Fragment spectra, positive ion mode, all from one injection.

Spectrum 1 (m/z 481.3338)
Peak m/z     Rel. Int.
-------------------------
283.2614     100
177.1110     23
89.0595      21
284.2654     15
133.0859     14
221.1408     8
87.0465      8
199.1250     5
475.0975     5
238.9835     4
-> By mass alone: 133.0859 C6H13O3+, 89.0595 C4H9O2+. Commonly read as 89.0595 (polyethylene glycol unit), though other structures fit. Retention 7.3 min.

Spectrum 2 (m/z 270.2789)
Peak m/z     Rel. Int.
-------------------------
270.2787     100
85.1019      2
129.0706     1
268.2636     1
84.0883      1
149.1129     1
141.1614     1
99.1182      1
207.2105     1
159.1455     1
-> Fragments: 207.2105 C15H27+, 85.1019 C6H13+. The ion is C17H36NO+. Retention 7.6 min.

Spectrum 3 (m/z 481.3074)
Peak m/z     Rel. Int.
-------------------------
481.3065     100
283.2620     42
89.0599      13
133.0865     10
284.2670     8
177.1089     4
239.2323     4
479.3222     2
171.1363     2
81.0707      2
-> By mass alone: 133.0865 C6H13O3+, 89.0599 C4H9O2+. Commonly read as 133.0865 (polyethylene glycol unit), 89.0599 (polyethylene glycol unit), though other structures fit. Retention 7.3 min.

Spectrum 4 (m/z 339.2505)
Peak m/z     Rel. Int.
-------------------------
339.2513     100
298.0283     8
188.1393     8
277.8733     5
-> Ion formula probably C18H36NaO4+. This scan alone may not settle the call. Retention 7.0 min.

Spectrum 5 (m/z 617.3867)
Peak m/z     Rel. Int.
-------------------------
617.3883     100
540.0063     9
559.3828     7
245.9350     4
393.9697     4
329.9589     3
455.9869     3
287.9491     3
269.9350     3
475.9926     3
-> Ion formula probably C30H58NaO11+. This scan alone may not settle the call. Retention 6.9 min.

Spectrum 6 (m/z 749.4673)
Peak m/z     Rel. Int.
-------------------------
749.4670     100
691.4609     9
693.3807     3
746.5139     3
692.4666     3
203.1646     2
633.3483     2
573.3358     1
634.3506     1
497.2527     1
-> [M+Na]+ of C36H70O14; a weak lead is CCCCCCCCCCCC(=O)OCCOCCOCCOCCOCCOCCOCCOCCOCCOCCOCCOC(C)=O or something close to it. Class: Fatty Acyls. Another ion of the same compound would help confirm this. Estimated probability 0.62. Retention 6.8 min.

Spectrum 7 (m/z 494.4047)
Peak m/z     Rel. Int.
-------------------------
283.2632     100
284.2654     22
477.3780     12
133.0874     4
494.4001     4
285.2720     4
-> Losses from the precursor: NH3 to 477.3780. The ion is C26H56NO7+. Some main peaks are unassigned, so the spectrum may be mixed. Retention 7.6 min.

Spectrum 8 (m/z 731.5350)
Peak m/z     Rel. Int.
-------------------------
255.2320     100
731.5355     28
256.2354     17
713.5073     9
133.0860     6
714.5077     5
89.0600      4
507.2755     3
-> Ion formula probably C37H77O13+. The selected precursor is its M+2 isotope peak. Estimated probability 0.75. Retention 6.8 min.

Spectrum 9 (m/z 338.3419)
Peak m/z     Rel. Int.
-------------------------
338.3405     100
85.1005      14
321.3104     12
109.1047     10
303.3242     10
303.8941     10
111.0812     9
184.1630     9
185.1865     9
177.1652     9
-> Fragments: 111.0812 C7H11O+, 85.1005 C6H13+. Ion formula probably C22H44NO+. Retention 7.1 min.

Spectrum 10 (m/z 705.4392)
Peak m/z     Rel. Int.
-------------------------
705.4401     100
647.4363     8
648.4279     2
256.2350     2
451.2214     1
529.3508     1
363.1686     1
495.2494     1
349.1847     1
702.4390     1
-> Ion formula probably C36H65O13+. This scan alone may not settle the call. Retention 6.8 min.

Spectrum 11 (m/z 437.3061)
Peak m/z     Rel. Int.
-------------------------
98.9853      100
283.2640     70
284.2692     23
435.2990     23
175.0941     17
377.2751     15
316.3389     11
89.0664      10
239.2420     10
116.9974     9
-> No annotation. Retention 7.4 min.

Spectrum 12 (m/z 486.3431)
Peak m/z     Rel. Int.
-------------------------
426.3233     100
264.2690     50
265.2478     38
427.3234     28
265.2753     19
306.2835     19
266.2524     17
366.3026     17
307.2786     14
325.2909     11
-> Losses from the precursor: C2H4O2 to 426.3233. Ion formula probably C26H48NO7+. This scan alone may not settle the call. Retention 7.5 min.

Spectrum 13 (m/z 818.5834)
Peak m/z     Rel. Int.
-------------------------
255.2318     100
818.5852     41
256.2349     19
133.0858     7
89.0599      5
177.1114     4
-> [M+NH4]+ of C40H80O15; probably CCCCCCCCCCCCCC(=O)OCCOCCOCCOCCOCCOCCOCCOCCOCCOCCOCCOCCOCCO or a near isomer. Class: Fatty Acyls. Estimated probability 0.78. Retention 6.8 min.
Ranked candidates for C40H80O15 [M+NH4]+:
  CCCCCCCCCCCCCC(=O)OCCOCCOCCOCCOCCOCCOCCOCCOCCOCCOCCOCCOCCO (0.78)
  none of these (0.22)

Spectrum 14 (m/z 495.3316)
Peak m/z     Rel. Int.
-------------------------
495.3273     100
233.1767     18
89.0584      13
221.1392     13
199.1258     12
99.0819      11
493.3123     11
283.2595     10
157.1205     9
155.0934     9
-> Ion formula probably C28H47O7+. This scan alone may not settle the call. Retention 7.6 min.

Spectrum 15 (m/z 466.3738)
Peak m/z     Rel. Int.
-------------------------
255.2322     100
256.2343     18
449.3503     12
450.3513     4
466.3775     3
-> [M+NH4]+ of C24H48O7; a weak lead is CCCCCCCCCCCCCC(=O)OCCOCCOCCOCCOCCO or something close to it. Class: Fatty Acyls. Estimated probability 0.67. Retention 6.9 min.
Ranked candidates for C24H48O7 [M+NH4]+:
  CCCCCCCCCCCCCC(=O)OCCOCCOCCOCCOCCO (0.67)
  none of these (0.33)

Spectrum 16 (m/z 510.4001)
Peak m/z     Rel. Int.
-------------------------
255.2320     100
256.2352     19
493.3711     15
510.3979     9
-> Losses from the precursor: NH3 to 493.3711. Fragments: 493.3711 C26H53O8+, 255.2320 C16H31O2+. [M+NH4]+ of C26H52O8; a weak lead is CCCCCCCCCCCCCC(=O)OCCOCCOCCOCCOCCOCCO or something close to it. Class: Fatty Acyls. Estimated probability 0.60. Retention 6.9 min.
Ranked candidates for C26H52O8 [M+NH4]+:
  CCCCCCCCCCCCCC(=O)OCCOCCOCCOCCOCCOCCO (0.60)
  none of these (0.40)

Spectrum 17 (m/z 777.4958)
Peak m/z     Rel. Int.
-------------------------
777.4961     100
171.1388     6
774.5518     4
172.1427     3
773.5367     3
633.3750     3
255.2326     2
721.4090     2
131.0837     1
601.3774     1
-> Ion formula probably C38H74NaO14+. This scan alone may not settle the call. Retention 7.0 min.

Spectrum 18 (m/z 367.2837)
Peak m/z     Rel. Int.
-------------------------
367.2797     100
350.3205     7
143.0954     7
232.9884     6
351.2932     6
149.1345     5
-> Ion formula probably C20H40NaO4+. This scan alone may not settle the call. Retention 7.6 min.

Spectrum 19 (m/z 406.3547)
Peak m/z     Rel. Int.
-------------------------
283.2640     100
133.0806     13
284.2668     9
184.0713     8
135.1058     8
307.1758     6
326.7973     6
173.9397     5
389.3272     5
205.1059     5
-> Ion formula probably C22H48NO5+. This scan alone may not settle the call. Some main peaks are unassigned, so the spectrum may be mixed. Retention 7.6 min.

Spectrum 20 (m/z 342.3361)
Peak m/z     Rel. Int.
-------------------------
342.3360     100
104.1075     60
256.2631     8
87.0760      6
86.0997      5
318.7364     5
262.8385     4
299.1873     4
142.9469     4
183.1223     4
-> Ion C21H44NO2+, likely [M+H]+ of C21H43NO2; structure open. This scan alone may not settle the call. Estimated probability 0.72. Retention 7.3 min.
Ranked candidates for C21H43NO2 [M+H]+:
  N-[(2R)-1-hydroxy-3-methylbutan-2-yl]hexadecanamide, CCCCCCCCCCCCCCCC(=O)NC(CO)C(C)C (0.37)
  none of these (0.63)

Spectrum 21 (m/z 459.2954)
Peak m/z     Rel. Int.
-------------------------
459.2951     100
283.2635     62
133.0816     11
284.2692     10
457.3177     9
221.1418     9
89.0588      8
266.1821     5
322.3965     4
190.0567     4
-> Losses from the precursor: C6H8O6 to 283.2635. Ion formula probably C24H43O8+. Estimated probability 0.60. Retention 7.4 min.

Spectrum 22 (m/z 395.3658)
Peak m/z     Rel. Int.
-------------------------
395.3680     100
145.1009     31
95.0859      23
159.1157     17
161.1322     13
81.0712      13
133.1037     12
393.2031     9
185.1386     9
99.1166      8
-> By mass alone: 159.1157 C12H15+, 145.1009 C11H13+, 95.0859 C7H11+. Retention 7.1 min.

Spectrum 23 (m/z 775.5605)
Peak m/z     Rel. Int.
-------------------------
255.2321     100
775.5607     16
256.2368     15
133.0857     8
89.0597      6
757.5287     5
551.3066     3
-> Ion formula probably C39H81O14+. The selected precursor is its M+2 isotope peak. Estimated probability 0.60. Retention 6.8 min.

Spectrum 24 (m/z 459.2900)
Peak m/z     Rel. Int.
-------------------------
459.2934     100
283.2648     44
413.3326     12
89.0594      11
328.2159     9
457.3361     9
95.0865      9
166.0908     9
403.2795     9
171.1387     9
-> By mass alone: 171.1387 C10H19O2+, 89.0594 C4H9O2+. Commonly read as 89.0594 (polyethylene glycol unit), though other structures fit. Retention 7.4 min.

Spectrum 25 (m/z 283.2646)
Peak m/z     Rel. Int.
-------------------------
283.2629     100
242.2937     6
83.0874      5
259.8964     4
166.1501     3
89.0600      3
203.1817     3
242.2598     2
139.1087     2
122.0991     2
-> Ion formula probably C18H35O2+. This scan alone may not settle the call. Retention 7.5 min.

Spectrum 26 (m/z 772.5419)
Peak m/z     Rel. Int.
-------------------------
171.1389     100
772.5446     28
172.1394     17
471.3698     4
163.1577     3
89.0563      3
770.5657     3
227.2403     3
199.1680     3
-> The ion is C38H78NO14+. This scan alone may not settle the call. Retention 7.0 min.

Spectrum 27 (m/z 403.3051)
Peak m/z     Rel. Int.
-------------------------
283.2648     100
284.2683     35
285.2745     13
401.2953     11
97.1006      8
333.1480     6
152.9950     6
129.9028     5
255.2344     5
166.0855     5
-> The ion is C22H43O6+. This scan alone may not settle the call. Retention 7.5 min.

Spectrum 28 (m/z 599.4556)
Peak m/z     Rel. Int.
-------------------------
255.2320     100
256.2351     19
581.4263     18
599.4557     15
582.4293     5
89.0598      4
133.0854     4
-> Ion formula probably C31H65O10+. The selected precursor is its M+2 isotope peak. Estimated probability 0.68. Retention 6.9 min.

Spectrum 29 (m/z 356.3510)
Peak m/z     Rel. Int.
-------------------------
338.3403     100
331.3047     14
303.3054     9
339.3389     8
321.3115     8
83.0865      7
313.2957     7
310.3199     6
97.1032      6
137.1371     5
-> Losses from the precursor: H2O to 338.3403. Main product ions: 338.3403 C22H44NO+, 303.3054 C22H39+. Ion C22H46NO2+, likely [M+H]+ of C22H45NO2; structure open. Estimated probability 0.83. Retention 7.1 min.

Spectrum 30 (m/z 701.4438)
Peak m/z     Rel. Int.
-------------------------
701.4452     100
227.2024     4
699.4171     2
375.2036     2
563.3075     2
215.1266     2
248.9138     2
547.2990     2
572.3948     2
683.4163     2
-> Ion formula probably C35H66NaO12+. Another ion of the same compound would help confirm this. Retention 7.0 min.

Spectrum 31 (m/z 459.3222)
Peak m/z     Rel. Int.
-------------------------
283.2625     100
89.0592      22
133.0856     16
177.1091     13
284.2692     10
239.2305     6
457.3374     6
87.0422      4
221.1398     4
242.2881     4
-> Ion formula probably C27H43N2O4+. This scan alone may not settle the call. Estimated probability 0.69. Retention 7.3 min.

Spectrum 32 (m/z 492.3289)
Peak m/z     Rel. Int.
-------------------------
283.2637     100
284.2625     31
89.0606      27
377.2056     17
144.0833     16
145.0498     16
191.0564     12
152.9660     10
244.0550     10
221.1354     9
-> Ion formula probably C28H46NO6+. This scan alone may not settle the call. Estimated probability 0.74. Retention 7.3 min.

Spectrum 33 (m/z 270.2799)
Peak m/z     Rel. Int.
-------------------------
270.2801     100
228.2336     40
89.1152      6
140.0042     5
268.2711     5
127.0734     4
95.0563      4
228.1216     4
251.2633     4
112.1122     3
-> Losses from the precursor: C3H6 to 228.2336. Ion formula probably C17H36NO+. Retention 7.3 min.

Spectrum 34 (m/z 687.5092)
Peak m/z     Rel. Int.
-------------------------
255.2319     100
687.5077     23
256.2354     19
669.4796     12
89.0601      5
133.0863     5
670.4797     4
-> Ion formula probably C35H73O12+. The selected precursor is its M+2 isotope peak. Estimated probability 0.62. Retention 6.8 min.

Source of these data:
Organism or sample type: Homo sapiens
MS platform: maXis
Study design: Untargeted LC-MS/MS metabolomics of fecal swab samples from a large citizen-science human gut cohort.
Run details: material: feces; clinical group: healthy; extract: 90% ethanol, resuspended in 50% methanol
Data set: AmericanGut3K dataset
